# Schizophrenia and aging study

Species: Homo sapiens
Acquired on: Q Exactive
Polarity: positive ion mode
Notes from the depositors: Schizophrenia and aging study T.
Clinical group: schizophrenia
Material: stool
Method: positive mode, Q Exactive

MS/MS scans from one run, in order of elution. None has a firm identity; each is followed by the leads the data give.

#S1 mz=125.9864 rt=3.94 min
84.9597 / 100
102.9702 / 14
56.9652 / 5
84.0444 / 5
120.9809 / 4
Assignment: Probably not a sample metabolite as such: calcium adduct ion, CaC3H4NO2+.

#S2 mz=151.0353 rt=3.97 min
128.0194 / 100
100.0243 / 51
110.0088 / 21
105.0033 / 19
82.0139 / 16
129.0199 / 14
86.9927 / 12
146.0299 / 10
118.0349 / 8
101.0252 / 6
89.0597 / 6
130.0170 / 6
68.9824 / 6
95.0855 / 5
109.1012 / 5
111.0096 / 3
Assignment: Probably not a sample metabolite as such: magnesium adduct ion, MgC5H7N2O2+.

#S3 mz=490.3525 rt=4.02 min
430.3313 / 100 [C27H44NO3+ (loss of C2H4O2)]
490.3528 / 63 [precursor]
86.0964 / 57 [C5H12N+]
273.2213 / 52 [C19H29O+]
255.2108 / 38 [C19H27+]
70.0654 / 30 [C4H8N+]
431.3348 / 25
383.2945 / 17 [C26H39O2+]
121.0650 / 16 [C8H9O+]
147.1170 / 15 [C11H15+]
412.3207 / 14 [C27H42NO2+ (loss of C2H6O3)]
161.1322 / 14 [C12H17+]
116.0707 / 13 [C5H10NO2+]
100.0755 / 12 [C5H10NO+]
159.1170 / 12 [C12H15+]
165.0909 / 11 [C10H13O2+]
161.0963 / 11 [C11H13O+]
93.0698 / 11 [C7H9+]
105.0698 / 10 [C8H9+]
145.1017 / 10 [C11H13+]
274.2252 / 10
133.1012 / 9 [C10H13+]
Assignment: Ion formula probably C29H48NO5+. Likely class: Steroids and steroid derivatives. This scan alone may not settle the call.

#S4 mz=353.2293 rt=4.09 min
353.2294 / 100 [precursor]
95.0855 / 16 [C7H11+]
81.0700 / 12 [C6H9+]
121.1013 / 10 [C9H13+]
271.1693 / 9
109.1012 / 8 [C8H13+]
107.0854 / 8 [C8H11+]
159.1167 / 8 [C12H15+]
119.0856 / 7 [C9H11+]
145.1012 / 6 [C11H13+]
133.1012 / 6 [C10H13+]
67.0544 / 6 [C5H7+]
147.1169 / 6 [C11H15+]
93.0698 / 5 [C7H9+]
161.1322 / 5 [C12H17+]
135.1169 / 5 [C10H15+]
79.0543 / 5 [C6H7+]
149.1326 / 4 [C11H17+]
91.0542 / 4 [C7H7+]
85.0648 / 4 [C5H9O+]
131.0857 / 4 [C10H11+]
335.2368 / 4
Assignment: Ion formula probably C18H34NaO5+. This scan alone may not settle the call.

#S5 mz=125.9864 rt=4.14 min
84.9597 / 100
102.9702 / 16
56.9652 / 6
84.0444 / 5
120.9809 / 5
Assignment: Probably not a sample metabolite as such: calcium adduct ion, CaC3H4NO2+.

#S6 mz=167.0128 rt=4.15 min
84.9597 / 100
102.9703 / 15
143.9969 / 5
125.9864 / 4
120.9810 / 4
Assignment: Reads as inorganic or metal-containing ion.

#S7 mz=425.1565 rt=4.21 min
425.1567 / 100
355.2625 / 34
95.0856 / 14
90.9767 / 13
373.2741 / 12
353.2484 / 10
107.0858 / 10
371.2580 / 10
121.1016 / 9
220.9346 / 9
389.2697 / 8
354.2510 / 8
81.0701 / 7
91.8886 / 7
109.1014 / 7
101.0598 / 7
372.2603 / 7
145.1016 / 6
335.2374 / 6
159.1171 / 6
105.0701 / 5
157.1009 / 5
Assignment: By mass alone: 159.1171 C12H15+, 157.1009 C12H13+, 145.1016 C11H13+, 121.1016 C9H13+, 109.1014 C8H13+, 107.0858 C8H11+, 105.0701 C8H9+, 101.0598 C5H9O2+, 95.0856 C7H11+, 81.0701 C6H9+.

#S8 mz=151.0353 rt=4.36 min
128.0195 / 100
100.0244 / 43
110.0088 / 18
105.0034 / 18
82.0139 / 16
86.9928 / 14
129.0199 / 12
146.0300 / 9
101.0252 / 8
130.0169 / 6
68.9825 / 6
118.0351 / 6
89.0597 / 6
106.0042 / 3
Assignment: Probably not a sample metabolite as such: magnesium adduct ion, MgC5H7N2O2+.

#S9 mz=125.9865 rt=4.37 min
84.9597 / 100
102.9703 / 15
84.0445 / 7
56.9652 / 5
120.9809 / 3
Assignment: Probably not a sample metabolite as such: calcium adduct ion, CaC3H4NO2+.

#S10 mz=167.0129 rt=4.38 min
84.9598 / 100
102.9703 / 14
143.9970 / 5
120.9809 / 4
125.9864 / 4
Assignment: Reads as inorganic or metal-containing ion.

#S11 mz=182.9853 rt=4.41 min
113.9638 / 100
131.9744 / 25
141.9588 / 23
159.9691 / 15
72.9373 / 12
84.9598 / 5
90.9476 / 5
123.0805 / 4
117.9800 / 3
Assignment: Reads as inorganic or metal-containing ion.

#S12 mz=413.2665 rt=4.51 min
413.2661 / 100 [precursor]
271.2270 / 12 [C16H31O3+]
119.0856 / 5 [C9H11+]
105.0700 / 5 [C8H9+]
123.1167 / 5 [C9H15+]
272.2299 / 5
67.0546 / 5 [C5H7+]
93.0699 / 5 [C7H9+]
107.0856 / 4 [C8H11+]
69.0701 / 4 [C5H9+]
59.0495 / 4 [C3H7O+]
133.1015 / 3 [C10H13+]
95.0855 / 3 [C7H11+]
81.0701 / 3 [C6H9+]
109.1013 / 3 [C8H13+]
57.0704 / 3 [C4H9+]
71.0858 / 3 [C5H11+]
95.0491 / 3 [C6H7O+]
335.0688 / 3
159.1169 / 3 [C12H15+]
374.9595 / 3
147.1168 / 3 [C11H15+]
Assignment: Ion formula probably C24H38NaO4+.

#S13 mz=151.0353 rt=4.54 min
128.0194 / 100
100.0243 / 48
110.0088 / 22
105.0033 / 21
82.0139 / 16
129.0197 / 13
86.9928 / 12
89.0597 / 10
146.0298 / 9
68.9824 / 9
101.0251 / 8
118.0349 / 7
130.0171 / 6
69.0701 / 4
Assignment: Probably not a sample metabolite as such: magnesium adduct ion, MgC5H7N2O2+.

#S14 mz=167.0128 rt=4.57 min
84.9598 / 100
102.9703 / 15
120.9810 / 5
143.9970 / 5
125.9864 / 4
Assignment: Reads as inorganic or metal-containing ion.

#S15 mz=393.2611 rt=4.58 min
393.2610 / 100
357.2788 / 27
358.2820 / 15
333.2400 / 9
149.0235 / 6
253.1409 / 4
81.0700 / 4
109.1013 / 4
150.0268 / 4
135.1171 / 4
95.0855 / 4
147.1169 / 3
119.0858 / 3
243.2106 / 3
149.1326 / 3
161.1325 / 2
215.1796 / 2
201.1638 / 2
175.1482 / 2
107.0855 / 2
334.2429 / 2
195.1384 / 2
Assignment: Composition C21H38NaO5+; not identified further. This scan alone may not settle the call.

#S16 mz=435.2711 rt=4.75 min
435.2720 / 100 [precursor]
89.0597 / 21
391.1767 / 19
333.2402 / 12 [C19H34NaO3+]
377.2658 / 12 [C21H38NaO4+ (loss of C2H2O2)]
307.2247 / 12 [C17H32NaO3+]
375.2508 / 12 [C21H36NaO4+ (loss of C2H4O2)]
95.0855 / 10 [C7H11+]
133.0861 / 10
71.0858 / 9 [C5H11+]
57.0703 / 8 [C4H9+]
81.0700 / 7 [C6H9+]
97.0648 / 7 [C6H9O+]
376.2535 / 6
99.0441 / 6 [C5H7O2+]
123.0556 / 5
90.9766 / 4
141.0662 / 4
299.1281 / 4
221.1386 / 4
73.0287 / 4 [C3H5O2+]
355.7311 / 4
Assignment: Ion formula probably C23H40NaO6+.

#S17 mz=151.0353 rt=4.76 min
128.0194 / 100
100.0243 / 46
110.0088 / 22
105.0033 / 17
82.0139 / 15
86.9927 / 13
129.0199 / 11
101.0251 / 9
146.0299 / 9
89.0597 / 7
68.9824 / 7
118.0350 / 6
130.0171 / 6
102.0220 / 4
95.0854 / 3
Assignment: Probably not a sample metabolite as such: magnesium adduct ion, MgC5H7N2O2+.

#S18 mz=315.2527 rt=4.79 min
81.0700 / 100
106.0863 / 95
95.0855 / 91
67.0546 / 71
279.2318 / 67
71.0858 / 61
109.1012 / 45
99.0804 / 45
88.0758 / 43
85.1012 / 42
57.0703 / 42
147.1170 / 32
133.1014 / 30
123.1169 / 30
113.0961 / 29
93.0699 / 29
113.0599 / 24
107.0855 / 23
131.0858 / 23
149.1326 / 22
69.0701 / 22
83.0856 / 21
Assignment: Losses from the precursor: 2 H2O to 279.2318. By mass alone: 123.1169 C9H15+, 113.0961 C7H13O+, 113.0599 C6H9O2+, 109.1012 C8H13+, 107.0855 C8H11+, 106.0863 C4H12NO2+, 99.0804 C6H11O+, 95.0855 C7H11+, 93.0699 C7H9+, 88.0758 C4H10NO+, 85.1012 C6H13+, 83.0856 C6H11+, 81.0700 C6H9+, 71.0858 C5H11+, 69.0701 C5H9+, 67.0546 C5H7+, 57.0703 C4H9+.

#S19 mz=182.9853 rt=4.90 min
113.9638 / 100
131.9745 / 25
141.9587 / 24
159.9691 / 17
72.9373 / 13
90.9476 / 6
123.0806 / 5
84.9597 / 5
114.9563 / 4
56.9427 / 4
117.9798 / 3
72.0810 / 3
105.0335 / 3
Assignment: Reads as inorganic or metal-containing ion.

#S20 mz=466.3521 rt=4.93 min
395.2942 / 100 [C27H39O2+ (loss of H9NO3)]
396.2976 / 36
413.3044 / 32 [C27H41O3+ (loss of 2 H2O + NH3)]
81.0700 / 29 [C6H9+]
85.0285 / 27 [C4H5O2+]
466.3528 / 20 [precursor]
95.0855 / 19 [C7H11+]
121.1012 / 18 [C9H13+]
107.0856 / 17 [C8H11+]
93.0701 / 15 [C7H9+]
104.1072 / 15
159.1172 / 14 [C12H15+]
145.1015 / 14 [C11H13+]
109.1014 / 13 [C8H13+]
255.2110 / 13 [C19H27+]
281.2271 / 13
133.1016 / 11 [C10H13+]
414.3098 / 11
69.0703 / 10 [C5H9+]
151.0757 / 10 [C9H11O2+]
135.1173 / 10 [C10H15+]
415.3203 / 10
Assignment: Ion C27H48NO5+, likely [M+NH4]+ of C27H44O5; structure open. Likely class: Steroids and steroid derivatives.

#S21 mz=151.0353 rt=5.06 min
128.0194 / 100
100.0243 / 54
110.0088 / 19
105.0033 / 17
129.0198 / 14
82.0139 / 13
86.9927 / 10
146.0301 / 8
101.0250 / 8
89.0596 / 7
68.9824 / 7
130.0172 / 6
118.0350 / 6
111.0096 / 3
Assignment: Probably not a sample metabolite as such: magnesium adduct ion, MgC5H7N2O2+.

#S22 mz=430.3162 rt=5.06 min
195.1382 / 100 [C12H19O2+]
81.0336 / 59 [C5H5O+]
235.1692 / 38 [C15H23O2+]
81.0700 / 34 [C6H9+]
119.0856 / 30 [C9H11+]
121.0648 / 28 [C8H9O+]
90.9766 / 24
93.0699 / 23 [C7H9+]
67.0545 / 22 [C5H7+]
317.2471 / 20 [C21H33O2+]
131.0858 / 19 [C10H11+]
158.9641 / 19
95.0855 / 19 [C7H11+]
107.0855 / 18 [C8H11+]
135.0806 / 17 [C9H11O+]
95.0490 / 16 [C6H7O+]
133.1014 / 16 [C10H13+]
196.1415 / 15
121.1012 / 15 [C9H13+]
105.0698 / 14 [C8H9+]
91.0542 / 14 [C7H7+]
79.0544 / 14 [C6H7+]
Assignment: Ion formula probably C23H44NO6+.
